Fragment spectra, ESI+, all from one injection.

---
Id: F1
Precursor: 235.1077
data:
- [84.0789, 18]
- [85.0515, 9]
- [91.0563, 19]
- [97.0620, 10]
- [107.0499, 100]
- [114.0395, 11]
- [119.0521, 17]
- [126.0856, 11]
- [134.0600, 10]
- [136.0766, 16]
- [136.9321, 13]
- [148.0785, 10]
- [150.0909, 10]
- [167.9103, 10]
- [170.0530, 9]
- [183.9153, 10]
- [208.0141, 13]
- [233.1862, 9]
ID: Tentatively cyclo(L-Tyr-Ala), CC1NC(=O)C(Cc2ccc(O)cc2)NC1=O or a related isomer (C12H14N2O3, [M+H]+). Class: Carboxylic acids and derivatives. RT 95 s.
Ranked candidates for C12H14N2O3 [M+H]+: cyclo(L-Tyr-Ala), CC1NC(=O)C(Cc2ccc(O)cc2)NC1=O (40%) | CC1NC(=O)C(Cc2cccc(O)c2)NC1=O (in silico) (3%) | other (57%)

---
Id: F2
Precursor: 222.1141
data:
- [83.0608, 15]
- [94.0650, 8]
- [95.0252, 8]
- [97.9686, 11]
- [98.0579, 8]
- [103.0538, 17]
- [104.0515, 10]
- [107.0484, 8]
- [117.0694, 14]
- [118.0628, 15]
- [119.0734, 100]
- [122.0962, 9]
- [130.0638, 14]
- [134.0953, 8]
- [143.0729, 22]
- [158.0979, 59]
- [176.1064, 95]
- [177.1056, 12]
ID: [M+H]+ of C12H15NO3; best candidate, uncertain: 2-(2-oxopropylamino)-3-phenylpropanoic acid, CC(=O)CNC(Cc1ccccc1)C(=O)O. Class: Carboxylic acids and derivatives. RT 99 s.
Ranked candidates for C12H15NO3 [M+H]+: 2-(2-oxopropylamino)-3-phenylpropanoic acid, CC(=O)CNC(Cc1ccccc1)C(=O)O (59%) | other (41%)

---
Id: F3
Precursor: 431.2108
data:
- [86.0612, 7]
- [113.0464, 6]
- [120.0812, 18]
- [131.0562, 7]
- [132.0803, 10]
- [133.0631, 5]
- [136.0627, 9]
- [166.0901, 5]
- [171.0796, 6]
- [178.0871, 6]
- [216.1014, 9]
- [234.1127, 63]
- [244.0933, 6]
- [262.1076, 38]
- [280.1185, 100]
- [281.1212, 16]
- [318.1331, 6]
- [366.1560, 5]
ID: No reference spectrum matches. No formula scored well. Low-mass fragments fit 120.0812 C8H10N+, 86.0612 C4H8NO+. Possible markers: 120.0812 (phenylalanine immonium). RT 100 s.

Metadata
Organism: Prevotella melaninogenica
Instrument: maXis
Study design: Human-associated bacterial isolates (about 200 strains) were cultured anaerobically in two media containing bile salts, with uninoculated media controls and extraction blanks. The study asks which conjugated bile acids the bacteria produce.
Material: bacterial culture
Strain: Prevotella melaninogenica D18
Time: 72 h anaerobic incubation
Medium: fecal culture medium with bile salts
Extract: methanol
Method: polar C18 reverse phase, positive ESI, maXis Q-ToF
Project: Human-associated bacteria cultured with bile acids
